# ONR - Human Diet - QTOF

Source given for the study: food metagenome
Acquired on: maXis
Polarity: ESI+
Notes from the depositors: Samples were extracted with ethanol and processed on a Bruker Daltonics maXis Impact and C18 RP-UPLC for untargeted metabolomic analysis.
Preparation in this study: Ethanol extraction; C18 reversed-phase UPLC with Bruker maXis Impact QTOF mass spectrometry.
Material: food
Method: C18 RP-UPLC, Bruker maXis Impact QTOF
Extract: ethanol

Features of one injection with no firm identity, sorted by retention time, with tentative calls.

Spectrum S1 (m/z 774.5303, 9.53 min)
164.0064:3 184.0724:100[C5H15NO4P+] 185.0750:7 263.2340:3 265.2551:3 317.2453:2 337.2734:3 339.2864:4 387.2899:5 491.3779:3 533.4211:3 599.5019:30[C39H67O4+] 600.5051:16[C35H71NO4P+] 615.4972:4[C39H67O5+] 616.5039:3 631.5643:9 632.5657:4 643.3826:3 756.5533:3 757.5566:2 771.5198:3 772.5391:3
Which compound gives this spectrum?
Ion C41H77NO10P+, likely [M+H]+ of C41H76NO10P; structure open. Likely class: Glycerophospholipids. Estimated probability 0.76.

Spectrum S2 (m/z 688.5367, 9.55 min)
95.0859:1 121.1014:6[C9H13+] 135.1163:3 184.0723:3 226.2138:1 244.2268:12[C14H30NO2+] 245.2303:2 247.2414:4 264.2677:13[C18H34N+] 265.2713:3 282.2785:26[C18H36NO+] 283.2825:5 300.2876:2 490.4617:7[C32H60NO2+] 491.4672:2 508.4726:100[C32H62NO3+] 509.4764:38 510.4790:7 526.4825:24[C32H64NO4+] 527.4861:9 685.4498:3 686.4409:2
Which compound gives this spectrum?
Tentatively the lipid HexCer 32:1;O3 (C38H73NO9, [M+H]+). Estimated probability 0.55.

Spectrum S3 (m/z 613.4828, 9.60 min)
93.0694:10[C7H9+] 95.0850:18[C7H11+] 107.0852:10[C8H11+] 109.1007:17[C8H13+] 119.0849:10[C9H11+] 121.1007:19[C9H13+] 123.1160:12[C9H15+] 133.1001:13[C10H13+] 135.1159:14[C10H15+] 145.1003:12[C11H13+] 147.1157:16[C11H15+] 149.1316:15[C11H17+] 159.1159:11[C12H15+] 161.1314:13[C12H17+] 173.1322:14[C13H17+] 259.2044:15[C18H27O+] 261.2208:24[C18H29O+] 335.2571:46[C21H35O3+] 336.2614:12 337.2737:15[C21H37O3+] 595.4717:18[C39H63O4+ (loss of H2O)] 613.4820:100[precursor]
What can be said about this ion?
Ion C39H65O5+, likely [M+H]+ of C39H64O5; structure open. Likely class: Glycerolipids. Estimated probability 0.92.

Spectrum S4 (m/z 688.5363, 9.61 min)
95.0845:2 107.0852:2 121.1010:4 135.1161:3 226.2164:1 244.2264:11[C14H30NO2+] 245.2307:1 247.2404:3 264.2680:11[C18H34N+] 265.2713:2 282.2788:22[C18H36NO+] 283.2818:5 300.2902:3 490.4626:7[C32H60NO2+] 491.4622:2 508.4725:100[C32H62NO3+] 509.4756:35 510.4785:6 526.4826:21[C32H64NO4+] 527.4863:8 528.4880:1 685.4479:1
Identity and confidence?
Tentatively the lipid HexCer 32:1;O3 (C38H73NO9, [M+H]+). Estimated probability 0.55.

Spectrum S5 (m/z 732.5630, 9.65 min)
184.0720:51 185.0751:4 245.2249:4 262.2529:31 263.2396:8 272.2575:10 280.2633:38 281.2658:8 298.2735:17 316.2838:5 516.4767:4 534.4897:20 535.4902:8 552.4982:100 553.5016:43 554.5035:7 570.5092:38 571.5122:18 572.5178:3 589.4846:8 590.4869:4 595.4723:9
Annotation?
Mass differences fit C6H10O5 to 570.5092, C6H12O6 to 552.4982.

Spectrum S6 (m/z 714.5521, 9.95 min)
184.0723:3 233.2263:4[C17H29+] 245.2259:5[C18H29+] 250.2520:10[C17H32N+] 262.2527:100[C18H32N+] 263.2556:20 264.2608:3 272.2585:6[C16H34NO2+] 280.2628:12[C18H34NO+] 281.2660:3 504.4765:4[C33H62NO2+] 516.4771:22[C34H62NO2+] 517.4808:7 518.4888:6[C34H64NO2+] 534.4879:14[C34H64NO3+] 535.4913:6 571.4719:10[C37H63O4+] 572.4739:5 575.5039:9[C37H67O4+] 576.5064:4 696.5416:7[C40H74NO8+ (loss of H2O)] 697.5430:3
Which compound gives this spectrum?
Tentatively the lipid HexCer 34:2;O3 (C40H75NO9, [M+H]+). Estimated probability 0.52.

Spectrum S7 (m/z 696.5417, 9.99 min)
81.0698:13[C6H9+] 95.0858:11[C7H11+] 109.1004:9[C8H13+] 121.1004:10[C9H13+] 123.1163:8[C9H15+] 184.0710:9 245.2247:8[C18H29+] 261.2210:8[C18H29O+] 262.2526:58[C18H32N+] 263.2371:24[C18H31O+] 337.2738:69[C21H37O3+] 338.2725:8 516.4772:13[C34H62NO2+] 518.4874:9[C34H64NO2+] 575.5056:12 595.4675:15[C39H63O4+] 597.4879:41[C39H65O4+ (loss of CH9NO4)] 598.4870:13 599.4998:100[C39H67O4+ (loss of CH7NO4)] 600.5080:37[C39H68O4+•] 601.5251:11 693.4544:9
Annotation?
Tentatively the lipid HexCer 34:3;O2 (C40H73NO8, [M+H]+). Estimated probability 0.60.

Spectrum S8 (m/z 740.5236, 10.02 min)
95.0847:1 109.1009:1 135.1171:1 184.0730:33[C5H15NO4P+] 185.0752:2 262.2535:1 306.2787:100[C20H36NO+] 307.2820:25 308.2919:5[C20H38NO+] 309.2950:1 337.2738:11[C21H37O3+] 338.2765:3 339.2874:2 433.2318:1 597.4875:8[C39H65O4+] 598.4902:3 599.4947:1 601.5182:23[C39H69O4+] 602.5206:7 603.5336:2 737.5354:1 740.5229:1[precursor]
Identity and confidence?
[M+H]+ of C41H74NO8P; probably LNAPE 18:2/N-18:2, CCCCCC=CCC=CCCCCCCCC(=O)NCCOP(=O)(O)OCC(O)COC(=O)CCCCCCCC=CCC=CCCCCC or a near isomer. Estimated probability 0.77.
Chance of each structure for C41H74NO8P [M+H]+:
- 0.77 LNAPE 18:2/N-18:2, CCCCCC=CCC=CCCCCCCCC(=O)NCCOP(=O)(O)OCC(O)COC(=O)CCCCCCCC=CCC=CCCCCC
- 0.23 not listed

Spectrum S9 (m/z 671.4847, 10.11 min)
135.1174:3[C10H15+] 261.2247:4 311.2922:3[C20H39O2+] 313.2667:4 317.2462:3[C21H33O2+] 319.2263:3[C20H31O3+] 333.2048:8[C20H29O4+] 335.2202:9 337.2739:4[C21H37O3+] 342.0126:2 359.0274:3 391.2442:7 531.3688:4[C32H51O6+] 541.3480:9[C31H50NaO6+] 542.3476:5 573.4853:11 574.4936:5 575.5069:3 576.5098:5[C37H68O4+•] 668.4599:5 669.4661:23 671.4841:100[precursor]
What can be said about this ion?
Tentative composition C39H68NaO7+. A better scan would help confirm this. Estimated probability 0.70.

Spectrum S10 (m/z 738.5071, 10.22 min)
95.0850:2 121.1002:1 135.1164:1 184.0727:31[C5H15NO4P+] 185.0765:4 186.0751:2 263.2352:2 306.2787:100[C20H36NO+] 307.2816:21 308.2895:2 335.2584:1 337.2726:6[C21H37O3+] 338.2752:2 597.4869:26[C39H65O4+] 598.4899:13 599.4937:3 601.5175:2
Identity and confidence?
Tentative composition C41H73NO8P+. Likely class: Glycerophospholipids. Estimated probability 0.81.

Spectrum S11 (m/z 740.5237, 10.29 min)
184.0724:11[C5H15NO4P+] 306.2784:100[C20H36NO+] 307.2817:24 308.2882:3 337.2732:5[C21H37O3+] 338.2770:1 597.4878:11[C39H65O4+] 598.4904:5 599.5002:2 601.5182:3 602.5215:2
Best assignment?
[M+H]+ of C41H74NO8P; probably LNAPE 18:2/N-18:2, CCCCCC=CCC=CCCCCCCCC(=O)NCCOP(=O)(O)OCC(O)COC(=O)CCCCCCCC=CCC=CCCCCC or a near isomer. Estimated probability 0.77.
Chance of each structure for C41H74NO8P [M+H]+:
- 0.77 LNAPE 18:2/N-18:2, CCCCCC=CCC=CCCCCCCCC(=O)NCCOP(=O)(O)OCC(O)COC(=O)CCCCCCCC=CCC=CCCCCC
- 0.23 not listed

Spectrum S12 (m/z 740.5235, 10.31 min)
164.0076:1 184.0726:11[C5H15NO4P+] 306.2787:100[C20H36NO+] 307.2823:22 308.2869:3 337.2732:5[C21H37O3+] 338.2782:2 597.4875:10[C39H65O4+] 598.4903:5[C35H69NO4P+] 599.4966:2 601.5193:5[C39H69O4+] 602.5212:2 740.5179:1[precursor]
Best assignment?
[M+H]+ of C41H74NO8P; probably LNAPE 18:2/N-18:2, CCCCCC=CCC=CCCCCCCCC(=O)NCCOP(=O)(O)OCC(O)COC(=O)CCCCCCCC=CCC=CCCCCC or a near isomer. Likely class: Glycerophospholipids. Estimated probability 0.77.
Chance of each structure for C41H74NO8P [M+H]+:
- 0.77 LNAPE 18:2/N-18:2, CCCCCC=CCC=CCCCCCCCC(=O)NCCOP(=O)(O)OCC(O)COC(=O)CCCCCCCC=CCC=CCCCCC
- 0.23 not listed

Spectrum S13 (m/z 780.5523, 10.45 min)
86.0961:3 124.9993:2 146.9810:21[C2H5NaO4P+] 184.0726:100 185.0756:3 335.2570:1 337.2743:2 575.5010:7 576.5070:3 577.5130:1 597.4854:16 598.4892:8 599.4936:2 721.4768:14[C39H71NaO8P+ (loss of C3H9N)] 722.4796:7 723.4859:2 780.5515:20[precursor]
What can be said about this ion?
Tentative composition C42H80NNaO8P+. Likely class: Glycerophospholipids. Estimated probability 0.62.

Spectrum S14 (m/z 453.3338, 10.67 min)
187.0356:100[C9H8NaO3+] 188.0388:12 189.0428:1 205.0465:3 453.3329:14[precursor]
Annotation?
Tentative composition C28H46NaO3+. Estimated probability 0.58.
Chance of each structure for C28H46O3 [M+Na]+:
- 0.11 Cc1c(O)cc2c(c1C=O)OC(C)(CCCC(C)CCCC(C)CCCC(C)C)CC2
- 0.10 Cc1cc(O)c(C=O)c2c1OC(C)(CCCC(C)CCCC(C)CCCC(C)C)CC2
- 0.06 CC(=O)c1c(O)ccc2c1OC(C)(CCCC(C)CCCC(C)CCCC(C)C)CC2
- 0.04 CC(=O)c1cc2c(cc1O)OC(C)(CCCC(C)CCCC(C)CCCC(C)C)CC2
- 0.69 not listed

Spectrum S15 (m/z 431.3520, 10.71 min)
137.0595:15[C8H9O2+] 149.0964:10[C10H13O+] 151.0749:49[C9H11O2+] 165.0550:20[C9H9O3+] 165.0900:66[C10H13O2+] 166.0936:13 167.0694:100[C9H11O3+] 168.0728:11 175.0741:7[C11H11O2+] 177.0899:12[C11H13O2+] 179.0687:12[C10H11O3+] 179.1055:10[C11H15O2+] 189.0892:10[C12H13O2+] 191.1072:8[C12H15O2+] 193.0863:18[C11H13O3+] 203.1082:10 205.1210:7[C13H17O2+] 207.1002:15[C12H15O3+] 217.1237:7 221.1157:10[C13H17O3+] 429.3193:10 431.3491:15[precursor]
Which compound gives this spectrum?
Ion C28H47O3+, likely [M+H]+ of C28H46O3; structure open. Estimated probability 0.70.
Chance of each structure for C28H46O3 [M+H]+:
- 0.11 CC1=C(C)C2=C(CCC(C)(CCCC(C)CCCC(C)CCCC(C)C)O2)C(=O)C1=O
- 0.06 CC(=CCC1=C(O)C(C)=C(C)C(=O)C1=O)CCCC(C)CCCC(C)CCCC(C)C
- 0.05 Cc1c(O)cc2c(c1C)OC(C)(CCCC(C)CCCC(C)CCCC(C)C)CC2=O
- 0.03 Cc1c(O)cc2c(c1C=O)OC(C)(CCCC(C)CCCC(C)CCCC(C)C)CC2
- 0.75 not listed

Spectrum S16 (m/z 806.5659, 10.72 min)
86.0963:5[C5H12N+] 146.9806:36 184.0725:100[C5H15NO4P+] 185.0747:7 598.4895:3 601.5185:6[C39H69O4+] 602.5230:4 619.4695:5[C34H68O7P+] 620.4747:12 621.4819:2 623.5002:21 624.5023:9 625.5073:4 743.4601:3 744.4678:6 745.4696:3 747.4941:15[C43H72O8P+ (loss of C3H9N)] 748.4965:9 749.5068:3 803.5371:10 804.5448:5 806.5693:25[precursor]
Which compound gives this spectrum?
Ion C46H81NO8P+, likely [M+H]+ of C46H80NO8P; structure open. Likely class: Glycerophospholipids. Estimated probability 0.89.

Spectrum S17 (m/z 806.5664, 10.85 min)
86.0971:7[C5H12N+] 146.9810:69 184.0726:100[C5H15NO4P+] 597.4908:6 598.4915:7[C35H69NO4P+] 601.5185:13[C39H69O4+] 602.5222:7[C35H73NO4P+] 619.4725:7 620.4739:21 621.4749:7 623.4987:30 624.5038:12 743.4658:5 744.4671:14 745.4700:5 747.4919:20[C43H72O8P+ (loss of C3H9N)] 748.4970:11[C43H73O8P+•] 749.5004:6 802.5555:20 803.5519:39 804.5506:13 806.5669:38[precursor]
Identity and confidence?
Ion C46H81NO8P+, likely [M+H]+ of C46H80NO8P; structure open. Likely class: Glycerophospholipids. Estimated probability 0.88.

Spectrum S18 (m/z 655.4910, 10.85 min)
251.1283:2[C14H19O4+] 317.2071:7[C18H30NaO3+] 318.2095:1 319.2220:13[C18H32NaO3+] 320.2220:6 335.2535:2[C19H36NaO3+] 337.2659:2 339.2816:2 373.2369:3[C23H33O4+] 375.2495:5 653.3555:2 653.4659:2 655.4911:100[precursor]
What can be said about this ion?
Ion C39H68NaO6+, likely [M+Na]+ of C39H68O6; structure open. Estimated probability 0.71.

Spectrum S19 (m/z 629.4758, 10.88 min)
121.1033:1 179.1382:1 313.2740:3[C19H37O3+] 314.2780:1 317.2083:34 318.2111:5 319.2164:1 373.2369:15 374.2419:3 585.5354:5 615.4907:1 627.3712:2 627.5540:2 629.4747:100[precursor]
Which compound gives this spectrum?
Tentative composition C37H66NaO6+.

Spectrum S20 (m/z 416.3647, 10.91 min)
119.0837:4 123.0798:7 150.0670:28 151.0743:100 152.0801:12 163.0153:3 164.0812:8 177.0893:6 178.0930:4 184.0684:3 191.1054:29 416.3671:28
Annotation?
Tentative formulas, best first: C26H46N3O+ (score 0.15, explains 67%); C24H51NO2P+ (score 0.10, explains 65%).

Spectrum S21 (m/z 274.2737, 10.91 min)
106.0884:5 254.2500:8 256.2631:16[C16H34NO+ (loss of H2O)] 274.2736:100[precursor]
Identity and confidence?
Ion formula C16H36NO2+; adduct and structure open. Estimated probability 1.00.
Chance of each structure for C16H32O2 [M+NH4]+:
- 0.30 Palmitic acid, CCCCCCCCCCCCCCCC(=O)O
- 0.70 not listed

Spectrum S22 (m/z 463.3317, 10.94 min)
238.0710:4 239.0803:15[C14H11N2O2+] 251.0799:100[C15H11N2O2+] 252.0846:19 322.1687:5 334.1801:6[C22H24NO2+] 350.1985:24[C22H26N2O2+•] 351.2065:33[C22H27N2O2+] 352.2061:10 363.2037:8[C23H27N2O2+] 364.2171:4 403.2374:5 461.3372:7 463.3277:17[precursor]
Which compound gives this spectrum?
[M+H]+ of C30H42N2O2; a weak lead is 1,4-bis(octylamino)anthracene-9,10-dione, CCCCCCCCNc1ccc(NCCCCCCCC)c2c1C(=O)c1ccccc1C2=O or something close to it. Likely class: Anthracenes. Estimated probability 0.52.
Chance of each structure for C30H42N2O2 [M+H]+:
- 0.26 1,4-bis(octylamino)anthracene-9,10-dione, CCCCCCCCNc1ccc(NCCCCCCCC)c2c1C(=O)c1ccccc1C2=O
- 0.26 1,4-bis(2-ethylhexylamino)anthracene-9,10-dione, CCCCC(CC)CNc1ccc(NCC(CC)CCCC)c2c1C(=O)c1ccccc1C2=O
- 0.48 not listed
